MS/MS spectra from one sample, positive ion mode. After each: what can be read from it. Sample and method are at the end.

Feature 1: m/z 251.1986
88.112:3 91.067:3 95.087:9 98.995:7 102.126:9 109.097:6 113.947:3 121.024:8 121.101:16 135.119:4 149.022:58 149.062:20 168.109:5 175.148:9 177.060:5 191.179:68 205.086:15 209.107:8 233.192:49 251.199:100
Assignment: Mass differences fit C2H4O2 to 191.179. It comes off at 73 s.

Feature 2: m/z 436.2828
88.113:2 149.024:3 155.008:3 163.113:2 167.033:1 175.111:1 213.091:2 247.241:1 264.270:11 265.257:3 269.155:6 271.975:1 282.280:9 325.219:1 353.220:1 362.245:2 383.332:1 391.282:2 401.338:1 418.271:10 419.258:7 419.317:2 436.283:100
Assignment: Mass differences fit NH3 to 419.258. Tentatively the lipid LPE O-16:2 (C21H42NO6P, [M+H]+). It comes off at 90 s.

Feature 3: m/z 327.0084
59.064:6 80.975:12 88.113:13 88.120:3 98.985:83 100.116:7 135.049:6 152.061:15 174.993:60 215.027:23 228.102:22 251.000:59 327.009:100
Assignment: Ion C9H19Cl3O4P+, likely [M+H]+ of C9H18Cl3O4P; structure open. It comes off at 61 s.

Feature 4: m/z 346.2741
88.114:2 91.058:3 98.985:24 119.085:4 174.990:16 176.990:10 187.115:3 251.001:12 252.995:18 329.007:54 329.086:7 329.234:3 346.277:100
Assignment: Ion formula probably C22H36NO2+. This scan alone may not settle the call. Some main peaks are unassigned, so the spectrum may be mixed. It comes off at 96 s.

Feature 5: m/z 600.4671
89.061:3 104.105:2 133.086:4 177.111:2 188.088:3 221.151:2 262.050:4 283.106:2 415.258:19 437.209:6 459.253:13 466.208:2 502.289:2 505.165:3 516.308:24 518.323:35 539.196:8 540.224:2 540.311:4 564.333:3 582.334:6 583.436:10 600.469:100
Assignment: The ion is C30H66NO10+. This scan alone may not settle the call. It comes off at 95 s.

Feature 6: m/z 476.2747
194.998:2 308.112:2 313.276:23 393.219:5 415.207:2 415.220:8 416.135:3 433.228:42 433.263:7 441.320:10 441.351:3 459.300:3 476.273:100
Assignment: The ion is C21H44NNaO7P+. Another ion of the same compound would help confirm this. It comes off at 99 s.

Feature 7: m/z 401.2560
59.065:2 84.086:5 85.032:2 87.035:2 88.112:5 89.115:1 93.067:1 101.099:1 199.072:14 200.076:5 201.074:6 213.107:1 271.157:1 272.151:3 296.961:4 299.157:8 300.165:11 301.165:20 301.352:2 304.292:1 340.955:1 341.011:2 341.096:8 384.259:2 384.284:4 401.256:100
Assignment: Ion formula probably C18H40O7P+. What was isolated is the M+2 isotope of that ion. It comes off at 69 s.

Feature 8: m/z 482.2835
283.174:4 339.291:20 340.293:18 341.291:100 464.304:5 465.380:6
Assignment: Ion formula probably C22H45NO8P+. Likely class: Glycerophospholipids. It comes off at 102 s.

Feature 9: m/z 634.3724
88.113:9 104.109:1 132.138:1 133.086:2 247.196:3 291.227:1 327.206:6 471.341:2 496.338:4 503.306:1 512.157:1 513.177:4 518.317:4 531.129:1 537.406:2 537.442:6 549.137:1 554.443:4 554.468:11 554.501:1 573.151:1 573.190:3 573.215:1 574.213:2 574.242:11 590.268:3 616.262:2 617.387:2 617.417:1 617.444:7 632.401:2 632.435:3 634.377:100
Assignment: By mass alone: 132.138 C7H18NO+, 88.113 C5H14N+. It comes off at 93 s.

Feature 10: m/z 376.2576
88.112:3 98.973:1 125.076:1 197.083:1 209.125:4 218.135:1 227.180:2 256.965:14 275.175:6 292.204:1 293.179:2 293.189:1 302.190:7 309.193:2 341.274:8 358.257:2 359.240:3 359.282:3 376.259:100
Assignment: Ion formula probably C21H34N3O3+. This spectrum alone may not be enough to confirm it. It comes off at 56 s.

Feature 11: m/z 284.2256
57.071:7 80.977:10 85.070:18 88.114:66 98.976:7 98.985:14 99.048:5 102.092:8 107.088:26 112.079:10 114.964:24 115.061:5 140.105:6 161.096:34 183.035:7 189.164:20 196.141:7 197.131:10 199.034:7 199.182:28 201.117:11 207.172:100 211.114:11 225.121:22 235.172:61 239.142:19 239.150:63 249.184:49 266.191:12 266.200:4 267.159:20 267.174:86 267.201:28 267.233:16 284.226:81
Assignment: Mass differences fit NH3 to 267.201. By mass alone: 57.071 C4H9+. It comes off at 63 s.

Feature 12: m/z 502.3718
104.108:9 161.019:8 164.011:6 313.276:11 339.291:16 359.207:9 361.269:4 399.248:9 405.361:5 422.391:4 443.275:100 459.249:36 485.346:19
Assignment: Mass differences fit NH3 to 485.346. Ion formula probably C27H52NO7+. This scan alone may not settle the call. It comes off at 94 s.

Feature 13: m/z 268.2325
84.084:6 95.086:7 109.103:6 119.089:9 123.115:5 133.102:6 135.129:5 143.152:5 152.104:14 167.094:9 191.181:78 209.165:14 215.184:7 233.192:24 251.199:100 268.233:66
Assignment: Unknown. It comes off at 73 s.

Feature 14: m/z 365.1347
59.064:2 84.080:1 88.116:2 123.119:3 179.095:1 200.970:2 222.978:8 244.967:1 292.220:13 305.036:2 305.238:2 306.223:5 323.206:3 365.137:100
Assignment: The ion is C20H22NaO5+. Another ion of the same compound would help confirm this. It comes off at 61 s.

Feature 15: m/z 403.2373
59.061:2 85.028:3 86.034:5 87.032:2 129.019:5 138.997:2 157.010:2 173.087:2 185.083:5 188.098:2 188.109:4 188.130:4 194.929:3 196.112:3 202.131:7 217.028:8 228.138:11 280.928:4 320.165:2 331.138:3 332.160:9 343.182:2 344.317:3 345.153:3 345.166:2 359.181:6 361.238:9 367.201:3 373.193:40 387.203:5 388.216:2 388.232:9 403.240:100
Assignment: Ion formula probably C26H31N2O2+. It comes off at 93 s.

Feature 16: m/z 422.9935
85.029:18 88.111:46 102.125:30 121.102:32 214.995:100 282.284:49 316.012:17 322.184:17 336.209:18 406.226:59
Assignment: By mass alone: 121.102 C9H13+, 85.029 C4H5O2+. It comes off at 81 s.

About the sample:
Sample origin: Mus musculus
Study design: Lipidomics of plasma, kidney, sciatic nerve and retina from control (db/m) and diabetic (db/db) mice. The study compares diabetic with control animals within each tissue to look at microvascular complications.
Material: sciatic nerve
Genotype: db/db
Health: diabetic
Enos background: +/+
Title: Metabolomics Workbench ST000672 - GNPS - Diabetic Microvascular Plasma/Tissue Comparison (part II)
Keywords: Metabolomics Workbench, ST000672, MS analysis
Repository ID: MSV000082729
